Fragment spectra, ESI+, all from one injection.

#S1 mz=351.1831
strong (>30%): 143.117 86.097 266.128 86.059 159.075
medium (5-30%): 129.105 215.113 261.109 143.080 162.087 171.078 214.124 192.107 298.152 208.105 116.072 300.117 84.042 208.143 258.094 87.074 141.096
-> Ion formula probably C19H28ClN2O2+. This scan alone may not settle the call. Observed at 1.7 min.

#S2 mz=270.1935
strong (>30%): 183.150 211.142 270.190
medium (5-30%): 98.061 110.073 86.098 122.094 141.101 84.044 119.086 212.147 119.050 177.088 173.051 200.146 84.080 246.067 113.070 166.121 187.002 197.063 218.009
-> Ion formula probably C12H24N5O2+. (p = 0.57). Observed at 1.7 min.
Peak formulas, by exact mass: 270.190 precursor; 211.142 C9H17N5O+•; 183.150 C10H19N2O+ loss of C2H5N3O; 119.086 C9H11+; 113.070 C5H9N2O+; 98.061 C5H8NO+; 84.080 C5H10N+; 84.044 C4H6NO+
Possible structures for C12H23N5O2 [M+H]+ (probability): cyclo(L-Leu-Arg), CC(C)CC1NC(=O)C(CCCNC(=N)N)NC1=O, p=32%; none of these, p=68%

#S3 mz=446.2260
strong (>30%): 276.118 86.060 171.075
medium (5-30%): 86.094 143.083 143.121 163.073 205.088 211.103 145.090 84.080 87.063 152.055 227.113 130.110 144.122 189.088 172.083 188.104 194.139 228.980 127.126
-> C18H32N5O8+; most likely C18H31N5O8 as [M+H]+. No structure assigned. This scan alone may not settle the call. (p = 0.92). Observed at 1.7 min.
Peak formulas, by exact mass: 276.118 C10H18N3O6+; 211.103 C5H15N4O5+; 205.088 C15H11N+•; 194.139 C8H20NO4+; 189.088 C7H13N2O4+; 172.083 C5H10N5O2+; 171.075 C5H9N5O2+•; 163.073 C8H9N3O+•; 152.055 C4H10NO5+; 86.060 C4H8NO+; 84.080 C5H10N+
Possible structures for C18H31N5O8 [M+H]+ (probability): CC(C)CC(NC(=O)CN)C(=O)N1CC(O)CC1C(=O)NCC(=O)NC(CO)C(=O)O (in silico), p=7%; CCC(C)C(NC(=O)CN)C(=O)N1CC(O)CC1C(=O)NCC(=O)NC(CO)C(=O)O (in silico), p=3%; none of these, p=90%

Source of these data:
Organism: Cutibacterium acnes
MS platform: maXis
Sample metadata: method: polar C18 reverse phase, positive ESI, maXis Q-ToF; medium: fecal culture medium with bile salts; time: 72 h anaerobic incubation; extract: methanol; strain: Propionibacterium acnes HL025PA2; material: bacterial culture
Title: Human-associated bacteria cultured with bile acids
